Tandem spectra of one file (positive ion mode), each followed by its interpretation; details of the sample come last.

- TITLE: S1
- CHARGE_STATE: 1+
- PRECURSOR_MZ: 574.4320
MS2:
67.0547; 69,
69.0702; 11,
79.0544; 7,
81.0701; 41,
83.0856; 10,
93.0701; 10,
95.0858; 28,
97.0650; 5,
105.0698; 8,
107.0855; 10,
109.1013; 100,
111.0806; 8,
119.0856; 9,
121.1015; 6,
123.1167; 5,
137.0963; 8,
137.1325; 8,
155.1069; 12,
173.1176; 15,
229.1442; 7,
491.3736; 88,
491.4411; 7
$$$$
Best ion formula, uncertain: C31H60NO8+. Elutes at 723 s.
Fragment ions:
67.0547 = C5H7+
69.0702 = C5H9+
79.0544 = C6H7+
81.0701 = C6H9+
83.0856 = C6H11+
93.0701 = C7H9+
95.0858 = C7H11+
97.0650 = C6H9O+
105.0698 = C8H9+
107.0855 = C8H11+
109.1013 = C8H13+
111.0806 = C7H11O+
119.0856 = C9H11+
121.1015 = C9H13+
123.1167 = C9H15+
137.0963 = C9H13O+
137.1325 = C10H17+
155.1069 = C9H15O2+
173.1176 = C9H17O3+
229.1442 = C12H21O4+
491.3736 = C30H51O5+ loss of CH9NO3

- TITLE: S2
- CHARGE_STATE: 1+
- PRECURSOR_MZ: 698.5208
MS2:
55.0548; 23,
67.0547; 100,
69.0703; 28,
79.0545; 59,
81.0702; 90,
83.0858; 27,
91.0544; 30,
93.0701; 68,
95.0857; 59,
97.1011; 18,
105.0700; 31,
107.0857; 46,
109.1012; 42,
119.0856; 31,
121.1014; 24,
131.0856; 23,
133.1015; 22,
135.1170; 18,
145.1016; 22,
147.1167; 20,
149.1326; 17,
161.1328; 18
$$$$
Candidate ion formulas, none certain: C39H72NO9+ 0.84. If right, neutral C39H71NO9, [M+H]+. If C39H72NO9+: assigned ions: 161.1328 C12H17+, 149.1326 C11H17+, 147.1167 C11H15+, 145.1016 C11H13+, 135.1170 C10H15+, 133.1015 C10H13+, 131.0856 C10H11+, 121.1014 C9H13+, 119.0856 C9H11+, 109.1012 C8H13+, 107.0857 C8H11+, 105.0700 C8H9+, 97.1011 C7H13+, 95.0857 C7H11+, 93.0701 C7H9+, 91.0544 C7H7+, 83.0858 C6H11+, 81.0702 C6H9+, 79.0545 C6H7+, 69.0703 C5H9+, 67.0547 C5H7+, 55.0548 C4H7+. Elutes at 725 s.

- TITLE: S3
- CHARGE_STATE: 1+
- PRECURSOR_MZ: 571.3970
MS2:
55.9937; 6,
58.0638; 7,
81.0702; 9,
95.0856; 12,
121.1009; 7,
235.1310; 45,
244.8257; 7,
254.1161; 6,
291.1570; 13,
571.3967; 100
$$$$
Best ion formula, uncertain: C33H56NaO6+. This scan alone may not settle the call. Elutes at 743 s.
Fragment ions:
81.0702 = C6H9+
95.0856 = C7H11+
121.1009 = C9H13+
235.1310 = C12H20NaO3+
254.1161 = C13H18O5+•
291.1570 = C15H24NaO4+
571.3967 = C33H56NaO6+ (precursor)

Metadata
Mass spectrometer: Q Exactive
Study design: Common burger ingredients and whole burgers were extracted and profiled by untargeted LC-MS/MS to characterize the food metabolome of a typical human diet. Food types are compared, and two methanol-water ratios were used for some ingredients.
Material: Burger
Extract: methanol-water 1:1
Method: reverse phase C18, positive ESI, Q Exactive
Study: Burger ingredients common human diet
